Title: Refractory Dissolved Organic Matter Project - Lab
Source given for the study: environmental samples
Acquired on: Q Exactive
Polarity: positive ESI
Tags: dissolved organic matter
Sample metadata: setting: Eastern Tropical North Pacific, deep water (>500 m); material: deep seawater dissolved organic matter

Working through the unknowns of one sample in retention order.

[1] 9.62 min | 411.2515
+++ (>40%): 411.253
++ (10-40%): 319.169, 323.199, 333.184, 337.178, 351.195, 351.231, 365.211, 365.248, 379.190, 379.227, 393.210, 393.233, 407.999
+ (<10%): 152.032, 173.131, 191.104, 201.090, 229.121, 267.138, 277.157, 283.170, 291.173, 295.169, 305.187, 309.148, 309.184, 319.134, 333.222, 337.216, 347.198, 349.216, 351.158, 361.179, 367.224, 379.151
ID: Tentative composition C26H35O4+.

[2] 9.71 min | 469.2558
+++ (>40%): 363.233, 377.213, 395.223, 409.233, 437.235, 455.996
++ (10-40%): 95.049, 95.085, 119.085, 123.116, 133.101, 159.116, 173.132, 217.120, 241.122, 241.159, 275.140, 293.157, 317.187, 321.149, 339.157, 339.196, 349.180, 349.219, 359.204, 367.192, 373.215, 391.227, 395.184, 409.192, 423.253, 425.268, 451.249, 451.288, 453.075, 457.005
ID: Losses from the precursor: C2H4O2 to 409.233. Small ions: 173.132 C13H17+, 159.116 C12H15+, 133.101 C10H13+, 123.116 C9H15+, 119.085 C9H11+, 95.085 C7H11+, 95.049 C6H7O+.

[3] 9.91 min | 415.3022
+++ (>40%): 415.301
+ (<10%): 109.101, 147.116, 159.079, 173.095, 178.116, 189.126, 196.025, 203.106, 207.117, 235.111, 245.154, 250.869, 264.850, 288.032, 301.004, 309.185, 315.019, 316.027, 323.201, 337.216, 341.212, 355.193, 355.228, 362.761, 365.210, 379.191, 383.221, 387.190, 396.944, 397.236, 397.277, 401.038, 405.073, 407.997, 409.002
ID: Composition C21H44NaO6+; not identified further. Another ion of the same compound would help confirm this.

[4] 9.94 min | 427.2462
+++ (>40%): 324.324, 427.247 [precursor]
++ (10-40%): 147.116 [C11H15+], 349.214 [C24H29O2+ (C2H6O3 lost)], 377.210 [C25H29O3+ (CH6O2 lost)], 395.221 [C25H31O4+ (CH4O lost)], 409.235 [C26H33O4+ (H2O lost)]
+ (<10%): 115.075 [C6H11O2+], 119.085 [C9H11+], 129.089 [C7H13O2+], 133.100 [C10H13+], 159.116 [C12H15+], 187.111 [C13H15O+], 205.122 [C13H17O2+], 223.148 [C17H19+], 229.121 [C15H17O2+], 231.137 [C15H19O2+], 261.110, 267.173 [C19H23O+], 277.195 [C21H25+], 279.175, 281.153 [C19H21O2+], 307.166, 317.192, 321.185, 323.200 [C22H27O2+], 331.206, 335.198 [C23H27O2+ (C3H8O3 lost)], 353.174 [C22H25O4+ (C4H10O lost)], 353.212, 359.199 [C25H27O2+ (CH8O3 lost)], 363.234, 367.189 [C23H27O4+ (C3H8O lost)], 367.227, 381.242 [C25H33O3+ (CH2O2 lost)], 391.222
ID: Tentative composition C26H35O5+. Estimated probability 0.85.

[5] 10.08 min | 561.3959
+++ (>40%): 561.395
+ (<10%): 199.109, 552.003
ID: Composition C28H58NaO9+; not identified further. Another ion of the same compound would help confirm this.

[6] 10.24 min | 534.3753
+++ (>40%): 534.374 [precursor]
++ (10-40%): 333.239 [C19H34NaO3+]
+ (<10%): 131.867, 153.183, 164.156, 224.124, 256.263 [C16H34NO+], 269.245, 292.262 [C19H34NO+], 347.201, 356.073, 514.077, 528.004
ID: Likely formula C29H53NO6 ([M+Na]+, ion C29H53NNaO6+). Another ion of the same compound would help confirm this. Estimated probability 0.74.

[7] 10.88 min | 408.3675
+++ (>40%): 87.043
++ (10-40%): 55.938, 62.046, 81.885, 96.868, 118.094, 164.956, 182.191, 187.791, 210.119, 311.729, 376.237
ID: Composition C22H50NO5+; not identified further. A better scan would help confirm this.

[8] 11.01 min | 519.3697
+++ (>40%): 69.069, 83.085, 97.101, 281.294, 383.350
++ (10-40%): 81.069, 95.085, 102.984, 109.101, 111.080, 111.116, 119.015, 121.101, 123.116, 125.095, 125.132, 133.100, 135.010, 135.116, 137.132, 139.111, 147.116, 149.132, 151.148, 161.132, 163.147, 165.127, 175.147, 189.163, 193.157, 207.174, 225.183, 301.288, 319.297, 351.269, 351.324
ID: Small ions: 165.127 C11H17O+, 163.147 C12H19+, 161.132 C12H17+, 151.148 C11H19+, 149.132 C11H17+, 147.116 C11H15+, 139.111 C9H15O+, 137.132 C10H17+, 135.116 C10H15+, 133.100 C10H13+, 125.132 C9H17+, 125.095 C8H13O+, 123.116 C9H15+, 121.101 C9H13+, 111.116 C8H15+, 111.080 C7H11O+, 109.101 C8H13+, 97.101 C7H13+, 95.085 C7H11+, 83.085 C6H11+, 81.069 C6H9+, 69.069 C5H9+.

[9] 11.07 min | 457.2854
+++ (>40%): 401.222 [C24H34O3P+ (C4H8 lost)], 457.287 [precursor]
++ (10-40%): 315.156, 345.163
+ (<10%): 53.064, 56.911, 61.985, 68.983, 75.968, 96.887, 131.012, 136.908, 145.829, 149.993, 157.953, 171.014, 204.932, 214.013, 257.223, 270.277, 304.351, 307.117, 359.119, 439.320
ID: Tentative composition C28H42O3P+. A better scan would help confirm this. Estimated probability 0.69.
Candidates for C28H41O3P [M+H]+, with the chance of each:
CC(C)(C)c1cc(C(C)(C)C)c2op(O)oc3c(C(C)(C)C)cc(C(C)(C)C)cc3c2c1: 0.17
something else: 0.83

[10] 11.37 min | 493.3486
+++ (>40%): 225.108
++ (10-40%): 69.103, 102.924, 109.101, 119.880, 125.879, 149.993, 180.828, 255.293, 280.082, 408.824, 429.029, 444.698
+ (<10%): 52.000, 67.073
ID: Tentative composition C27H50NaO6+.
